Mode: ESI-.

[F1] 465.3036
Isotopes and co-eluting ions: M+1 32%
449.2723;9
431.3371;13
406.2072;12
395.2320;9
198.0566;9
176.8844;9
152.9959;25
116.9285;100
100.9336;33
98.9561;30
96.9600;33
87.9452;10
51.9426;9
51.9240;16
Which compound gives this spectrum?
Ion formula probably C27H45O4S-. Some main peaks are unassigned, so the spectrum may be mixed. It comes off at 379 s. Energy setting: 30.

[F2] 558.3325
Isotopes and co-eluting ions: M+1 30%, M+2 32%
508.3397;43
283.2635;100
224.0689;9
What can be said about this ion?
Likely the lipid LPC 18:0 (C26H54NO7P, [M+Cl]-). It comes off at 375 s. Energy setting: 30.
Fragment ions: 283.2635 C18H35O2-

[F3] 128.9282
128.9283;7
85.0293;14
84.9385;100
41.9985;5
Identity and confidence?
Reads as inorganic or metal-containing ion. It comes off at 377 s. Energy setting: 30.

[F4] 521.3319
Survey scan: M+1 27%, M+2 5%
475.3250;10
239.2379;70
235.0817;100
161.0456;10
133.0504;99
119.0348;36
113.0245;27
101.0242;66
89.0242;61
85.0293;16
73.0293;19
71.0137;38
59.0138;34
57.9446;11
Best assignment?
No confident formula. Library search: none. It comes off at 375 s. Energy setting: 30.

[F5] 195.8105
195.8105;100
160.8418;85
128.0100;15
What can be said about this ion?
Reads as inorganic or metal-containing ion. A better scan would help confirm this. It comes off at 380 s. Energy setting: 30.

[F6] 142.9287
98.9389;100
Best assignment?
Reads as inorganic or metal-containing ion. A better scan would help confirm this. It comes off at 375 s. Energy setting: 30.

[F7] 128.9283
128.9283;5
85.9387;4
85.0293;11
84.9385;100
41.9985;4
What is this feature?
Reads as inorganic or metal-containing ion. It comes off at 383 s. Energy setting: 30.

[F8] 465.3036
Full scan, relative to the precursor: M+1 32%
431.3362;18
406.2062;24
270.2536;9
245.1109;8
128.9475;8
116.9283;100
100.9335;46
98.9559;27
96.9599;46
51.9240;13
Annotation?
Ion formula probably C27H45O4S-. Some main peaks are unassigned, so the spectrum may be mixed. It comes off at 379 s. Energy setting: 30.

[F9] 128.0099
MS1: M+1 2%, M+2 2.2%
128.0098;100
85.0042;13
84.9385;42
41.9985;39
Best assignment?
Ion formula C3H2N3O3-; adduct and structure open. It comes off at 382 s. Energy setting: 30.
Fragment ions: 41.9985 CNO- loss of C2H2N2O2; 85.0042 C2HN2O2- loss of HNCO; 128.0098 precursor

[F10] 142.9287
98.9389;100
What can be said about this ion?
Reads as inorganic or metal-containing ion. A better scan would help confirm this. It comes off at 379 s. Energy setting: 30.

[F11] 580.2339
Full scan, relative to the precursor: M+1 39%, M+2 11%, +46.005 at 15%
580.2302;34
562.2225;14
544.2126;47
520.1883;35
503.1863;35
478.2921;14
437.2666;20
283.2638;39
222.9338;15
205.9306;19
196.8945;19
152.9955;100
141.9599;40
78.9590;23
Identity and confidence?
Precursor loses H2O to 562.2225, 2 H2O to 544.2126. No confident formula. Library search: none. It comes off at 376 s. Energy setting: 30.

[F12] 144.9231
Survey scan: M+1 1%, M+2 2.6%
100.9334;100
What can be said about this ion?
Reads as inorganic or metal-containing ion. A better scan would help confirm this. It comes off at 378 s. Energy setting: 30.

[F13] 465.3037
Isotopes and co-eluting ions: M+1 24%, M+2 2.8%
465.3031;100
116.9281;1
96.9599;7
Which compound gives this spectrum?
Likely cholesterol sulfate, CC(C)CCCC(C)C1CCC2C3CC=C4CC(OS(=O)(=O)O)CCC4(C)C3CCC12C or a close isomer (C27H46O4S, [M-H]-). Class: Steroids and steroid derivatives. It comes off at 377 s. Energy setting: 30.
Chance of each structure for C27H46O4S [M-H]-: 44% cholesterol sulfate, CC(C)CCCC(C)C1CCC2C3CC=C4CC(OS(=O)(=O)O)CCC4(C)C3CCC12C; 6% CC(CCC(C)(C)C)C1CCC2C3CC=C4CC(OS(=O)(=O)O)CCC4(C)C3CCC12C; 3% CC(C)CCCC(C)C1CC2C3CC=C4CC(OS(=O)(=O)O)CCC4(C)C3CCC2(C)C1; 47% none of these
Fragment ions: 96.9599 HO4S-; 465.3031 precursor

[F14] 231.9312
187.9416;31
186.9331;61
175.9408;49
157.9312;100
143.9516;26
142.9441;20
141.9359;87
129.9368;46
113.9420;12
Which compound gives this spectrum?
Reads as inorganic or metal-containing ion. It comes off at 379 s. Energy setting: 30.

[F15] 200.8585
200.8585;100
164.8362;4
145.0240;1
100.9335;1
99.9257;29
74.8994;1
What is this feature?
Reads as inorganic or metal-containing ion. It comes off at 383 s. Energy setting: 30.

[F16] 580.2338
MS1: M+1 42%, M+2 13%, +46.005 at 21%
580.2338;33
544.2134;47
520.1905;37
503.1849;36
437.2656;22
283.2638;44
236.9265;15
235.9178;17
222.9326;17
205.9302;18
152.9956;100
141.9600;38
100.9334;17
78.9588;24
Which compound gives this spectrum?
Precursor loses 2 H2O to 544.2134. Tentative formulas, best first: C25H43NO10PS-, score 0.12. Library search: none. It comes off at 381 s. Energy setting: 30.

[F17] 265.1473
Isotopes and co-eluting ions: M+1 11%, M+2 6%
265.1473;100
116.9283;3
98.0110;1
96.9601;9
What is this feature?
Likely formula C12H26O4S ([M-H]-, ion C12H25O4S-). Class: Organic sulfuric acids and derivatives. It comes off at 376 s. Energy setting: 30.
Chance of each structure for C12H26O4S [M-H]-: 30% Dodecyl sulfate, CCCCCCCCCCCCOS(=O)(=O)O; 70% none of these
Fragment ions: 96.9601 HO4S- loss of C12H24; 265.1473 precursor

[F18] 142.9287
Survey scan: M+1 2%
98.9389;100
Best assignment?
Reads as inorganic or metal-containing ion. It comes off at 383 s. Energy setting: 30.

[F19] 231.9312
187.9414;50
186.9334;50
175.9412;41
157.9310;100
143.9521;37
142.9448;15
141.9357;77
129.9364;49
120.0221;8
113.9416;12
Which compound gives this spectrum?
Reads as inorganic or metal-containing ion. It comes off at 383 s. Energy setting: 30.

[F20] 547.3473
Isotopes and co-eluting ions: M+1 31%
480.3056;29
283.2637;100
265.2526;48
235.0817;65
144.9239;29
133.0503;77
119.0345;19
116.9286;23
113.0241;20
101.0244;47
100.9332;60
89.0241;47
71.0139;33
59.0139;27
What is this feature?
Ion formula C28H51O10-; adduct and structure open. A better scan would help confirm this. It comes off at 382 s. Energy setting: 30.
Fragment ions: 59.0139 C2H3O2-; 71.0139 C3H3O2-; 89.0241 C3H5O3-; 101.0244 C4H5O3-; 113.0241 C5H5O3-; 119.0345 C4H7O4-; 133.0503 C5H9O4-; 235.0817 C9H15O7-; 265.2526 C18H33O-; 283.2637 C18H35O2-

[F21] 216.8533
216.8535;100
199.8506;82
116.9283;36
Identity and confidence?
Reads as inorganic or metal-containing ion. It comes off at 383 s. Energy setting: 30.

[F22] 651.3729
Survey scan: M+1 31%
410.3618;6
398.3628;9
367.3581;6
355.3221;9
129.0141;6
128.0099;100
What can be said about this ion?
Tentative formulas, best first: C29H56N4O10P-, score 0.30. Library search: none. It comes off at 377 s. Energy setting: 30.

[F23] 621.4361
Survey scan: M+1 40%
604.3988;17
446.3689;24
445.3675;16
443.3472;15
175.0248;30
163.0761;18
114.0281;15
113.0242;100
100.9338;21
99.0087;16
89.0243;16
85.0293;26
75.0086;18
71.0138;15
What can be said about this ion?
Likely formula C36H62O8 ([M-H]-, ion C36H61O8-). It comes off at 383 s. Energy setting: 30.
Fragment ions: 71.0138 C3H3O2-; 75.0086 C2H3O3-; 85.0293 C4H5O2-; 89.0243 C3H5O3-; 99.0087 C4H3O3-; 113.0242 C5H5O3-; 163.0761 C10H11O2-; 175.0248 C6H7O6-; 445.3675 C29H49O3- loss of C7H12O5

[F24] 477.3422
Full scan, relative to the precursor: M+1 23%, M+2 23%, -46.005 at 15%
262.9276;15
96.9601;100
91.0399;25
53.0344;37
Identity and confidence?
Ion formula probably C25H49O8-. A better scan would help confirm this. It comes off at 383 s. Energy setting: 30.

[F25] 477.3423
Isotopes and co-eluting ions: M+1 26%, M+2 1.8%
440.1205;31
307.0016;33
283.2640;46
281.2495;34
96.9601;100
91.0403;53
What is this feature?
Ion formula probably C25H49O8-. Some main peaks are unassigned, so the spectrum may be mixed. It comes off at 379 s. Energy setting: 30.

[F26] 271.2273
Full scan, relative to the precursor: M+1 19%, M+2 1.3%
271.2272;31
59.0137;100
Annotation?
Ion formula C16H31O3-; adduct and structure open. A better scan would help confirm this. It comes off at 378 s. Energy setting: 30.
Fragment ions: 59.0137 C2H3O2-; 271.2272 precursor

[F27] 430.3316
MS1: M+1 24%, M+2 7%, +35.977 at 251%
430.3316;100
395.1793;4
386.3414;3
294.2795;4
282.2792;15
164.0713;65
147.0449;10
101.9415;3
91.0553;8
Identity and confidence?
Likely N-Stearoyl phenylalanine, CCCCCCCCCCCCCCCCCC(=O)NC(Cc1ccccc1)C(=O)O or a close isomer (C27H45NO3, [M-H]-). Class: Carboxylic acids and derivatives. It comes off at 383 s. Energy setting: 30.
Chance of each structure for C27H45NO3 [M-H]-: 78% N-Stearoyl phenylalanine, CCCCCCCCCCCCCCCCCC(=O)NC(Cc1ccccc1)C(=O)O; 22% none of these
Fragment ions: 91.0553 C7H7-; 147.0449 C9H7O2-; 164.0713 C9H10NO2-; 282.2792 C18H36NO- loss of C9H8O2; 294.2795 C19H36NO- loss of C8H8O2; 386.3414 C26H44NO- loss of CO2; 430.3316 precursor

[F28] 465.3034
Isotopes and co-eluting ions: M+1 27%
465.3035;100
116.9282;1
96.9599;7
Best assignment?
Likely cholesterol sulfate, CC(C)CCCC(C)C1CCC2C3CC=C4CC(OS(=O)(=O)O)CCC4(C)C3CCC12C or a close isomer (C27H46O4S, [M-H]-). Class: Steroids and steroid derivatives. It comes off at 383 s. Energy setting: 30.
Chance of each structure for C27H46O4S [M-H]-: 44% cholesterol sulfate, CC(C)CCCC(C)C1CCC2C3CC=C4CC(OS(=O)(=O)O)CCC4(C)C3CCC12C; 6% CC(CCC(C)(C)C)C1CCC2C3CC=C4CC(OS(=O)(=O)O)CCC4(C)C3CCC12C; 3% CC(C)CCCC(C)C1CC2C3CC=C4CC(OS(=O)(=O)O)CCC4(C)C3CCC2(C)C1; 47% none of these
Fragment ions: 96.9599 HO4S-; 465.3035 precursor

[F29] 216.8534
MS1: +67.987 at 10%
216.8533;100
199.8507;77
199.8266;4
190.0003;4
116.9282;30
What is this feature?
Reads as inorganic or metal-containing ion. It comes off at 379 s. Energy setting: 30.

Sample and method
Organism or sample type: Mus musculus
MS platform: Thermo Orbitrap Exploris 120
Study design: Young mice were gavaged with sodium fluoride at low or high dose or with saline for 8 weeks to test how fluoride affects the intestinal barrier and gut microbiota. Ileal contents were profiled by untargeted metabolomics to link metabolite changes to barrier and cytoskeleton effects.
Time: 8 weeks
Extract: 80% methanol-water
Material: ileal contents
Strain: C57BL/6J
Treatment: saline control (gavage)
Dose: 0 mg/kg
Study: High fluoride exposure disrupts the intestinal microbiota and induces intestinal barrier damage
